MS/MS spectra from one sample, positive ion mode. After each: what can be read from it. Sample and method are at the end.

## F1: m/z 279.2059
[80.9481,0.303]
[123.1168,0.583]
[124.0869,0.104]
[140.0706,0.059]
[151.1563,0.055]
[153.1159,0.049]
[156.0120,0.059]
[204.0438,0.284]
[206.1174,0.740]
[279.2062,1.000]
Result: Unknown. tR 2.8 min.

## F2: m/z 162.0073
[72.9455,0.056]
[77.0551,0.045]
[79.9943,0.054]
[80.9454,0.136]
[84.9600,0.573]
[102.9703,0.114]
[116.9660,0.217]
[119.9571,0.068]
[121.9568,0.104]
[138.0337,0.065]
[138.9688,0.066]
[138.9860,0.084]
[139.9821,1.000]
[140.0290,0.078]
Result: Likely inorganic or metal-containing ion. tR 3.8 min.

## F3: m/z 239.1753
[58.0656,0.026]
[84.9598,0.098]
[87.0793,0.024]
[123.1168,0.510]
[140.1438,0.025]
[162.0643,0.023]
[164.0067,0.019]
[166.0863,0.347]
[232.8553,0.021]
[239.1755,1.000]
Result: C13H23N2O2+; most likely C13H22N2O2 as [M+H]+. No structure assigned. tR 0.4 min.
Peaks: 58.0656 C3H8N+; 123.1168 C9H15+; 140.1438 C9H18N+ loss of C4H5NO2; 166.0863 C9H12NO2+ loss of C4H11N; 239.1755 precursor
Chance of each structure for C13H22N2O2 [M+H]+: 24% 1-(2,2,6,6-tetramethylpiperidin-4-yl)pyrrolidine-2,5-dione, CC1(C)CC(N2C(=O)CCC2=O)CC(C)(C)N1; 16% 1-(2,2,6,6-tetramethylpiperidin-4-yl)pyrrolidine-2,4-dione, CC1(C)CC(N2CC(=O)CC2=O)CC(C)(C)N1; 6% 3-(2,2,6,6-tetramethylpiperidin-4-yl)pyrrolidine-2,5-dione, CC1(C)CC(C2CC(=O)NC2=O)CC(C)(C)N1; 54% not listed

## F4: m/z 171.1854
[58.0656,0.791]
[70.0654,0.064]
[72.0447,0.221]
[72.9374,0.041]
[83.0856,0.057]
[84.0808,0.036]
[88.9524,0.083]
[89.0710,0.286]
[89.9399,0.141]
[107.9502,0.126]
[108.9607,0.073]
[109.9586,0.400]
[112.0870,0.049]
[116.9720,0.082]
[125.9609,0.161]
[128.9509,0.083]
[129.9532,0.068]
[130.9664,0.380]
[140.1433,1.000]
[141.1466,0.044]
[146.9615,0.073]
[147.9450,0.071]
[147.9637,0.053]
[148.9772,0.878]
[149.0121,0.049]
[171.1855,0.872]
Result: C10H23N2+; most likely C10H22N2 as [M+H]+. No structure assigned. tR 0.3 min.

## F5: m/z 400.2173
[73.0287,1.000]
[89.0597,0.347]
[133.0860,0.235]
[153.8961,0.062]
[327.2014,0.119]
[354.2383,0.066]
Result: Best ion formula, uncertain: C16H34NO10+. tR 3.1 min.
Peaks: 73.0287 C3H5O2+; 89.0597 C4H9O2+; 133.0860 C6H13O3+; 327.2014 C14H31O8+ loss of C2H3NO2
Chance of each structure for C16H30O10 [M+NH4]+: 38% O=C(O)CCOCCOCCOCCOCCOCCOCCC(=O)O; 3% O=COCCOCCOCCOCCOCCOCCOCCOC=O (in silico); 59% not listed

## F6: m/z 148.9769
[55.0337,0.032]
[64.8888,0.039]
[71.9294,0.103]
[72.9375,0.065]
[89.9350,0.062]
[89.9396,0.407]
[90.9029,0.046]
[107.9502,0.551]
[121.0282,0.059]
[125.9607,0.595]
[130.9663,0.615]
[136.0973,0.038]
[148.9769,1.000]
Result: Likely inorganic or metal-containing ion. tR 3.0 min.

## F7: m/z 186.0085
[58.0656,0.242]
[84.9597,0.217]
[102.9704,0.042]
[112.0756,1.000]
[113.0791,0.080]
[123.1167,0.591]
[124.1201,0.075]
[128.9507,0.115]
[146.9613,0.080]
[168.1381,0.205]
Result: Likely inorganic or metal-containing ion. This scan alone may not settle the call. tR 0.4 min.

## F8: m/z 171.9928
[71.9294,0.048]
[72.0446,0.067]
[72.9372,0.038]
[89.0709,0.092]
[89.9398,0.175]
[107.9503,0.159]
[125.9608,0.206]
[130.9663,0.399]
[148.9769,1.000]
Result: Likely inorganic or metal-containing ion. tR 3.8 min.

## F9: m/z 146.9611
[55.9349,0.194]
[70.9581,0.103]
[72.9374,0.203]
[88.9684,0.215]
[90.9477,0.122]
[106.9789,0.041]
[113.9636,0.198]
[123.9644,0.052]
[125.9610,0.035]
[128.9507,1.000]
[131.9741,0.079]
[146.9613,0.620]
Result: Likely inorganic or metal-containing ion. tR 0.3 min.

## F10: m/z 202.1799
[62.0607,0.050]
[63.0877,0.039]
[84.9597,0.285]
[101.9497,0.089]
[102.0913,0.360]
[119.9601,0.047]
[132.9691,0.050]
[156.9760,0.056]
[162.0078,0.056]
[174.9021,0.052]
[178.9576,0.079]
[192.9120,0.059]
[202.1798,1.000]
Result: Ion formula C11H24NO2+; adduct and structure open. This scan alone may not settle the call. tR 0.3 min.

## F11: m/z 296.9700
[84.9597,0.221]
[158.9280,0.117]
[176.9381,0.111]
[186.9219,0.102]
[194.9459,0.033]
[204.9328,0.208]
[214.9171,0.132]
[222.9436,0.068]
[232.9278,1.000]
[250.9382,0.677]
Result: Likely inorganic or metal-containing ion. tR 0.2 min.

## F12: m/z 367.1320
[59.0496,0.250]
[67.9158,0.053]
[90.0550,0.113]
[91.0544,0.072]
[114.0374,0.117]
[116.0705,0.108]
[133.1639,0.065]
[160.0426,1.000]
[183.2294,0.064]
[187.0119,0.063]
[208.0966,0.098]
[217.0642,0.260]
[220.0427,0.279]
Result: Tentatively COC(=O)C(NC(=O)Cc1ccccc1)C1NC(C(=O)O)C(C)(C)S1 (C17H22N2O5S, [M+H]+). tR 3.9 min.
Peaks: 59.0496 C3H7O+; 90.0550 C3H8NO2+; 91.0544 C7H7+; 114.0374 C5H8NS+; 116.0705 C5H10NO2+; 160.0426 C6H10NO2S+; 208.0966 C11H14NO3+; 220.0427 C11H10NO2S+
Chance of each structure for C17H22N2O5S [M+H]+: 62% COC(=O)C(NC(=O)Cc1ccccc1)C1NC(C(=O)O)C(C)(C)S1; 38% not listed

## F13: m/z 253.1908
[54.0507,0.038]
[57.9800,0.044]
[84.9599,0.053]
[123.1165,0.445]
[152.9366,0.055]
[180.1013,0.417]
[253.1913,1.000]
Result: Best ion formula, uncertain: C14H25N2O2+. tR 1.0 min.
Peaks: 123.1165 C9H15+; 180.1013 C10H14NO2+ loss of C4H11N; 253.1913 precursor

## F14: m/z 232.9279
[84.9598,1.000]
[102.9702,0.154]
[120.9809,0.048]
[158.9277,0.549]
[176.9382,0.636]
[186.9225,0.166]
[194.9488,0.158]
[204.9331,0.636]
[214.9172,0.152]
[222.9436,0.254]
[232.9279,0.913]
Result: Likely inorganic or metal-containing ion. tR 0.2 min.

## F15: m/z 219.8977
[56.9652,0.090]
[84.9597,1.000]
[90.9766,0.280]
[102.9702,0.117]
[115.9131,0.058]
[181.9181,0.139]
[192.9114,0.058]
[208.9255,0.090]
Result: Likely inorganic or metal-containing ion. tR 0.2 min.

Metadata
Acquired on: Q Exactive
Sample: run type: blank
Dataset: ONR Primary - Rat - fecal
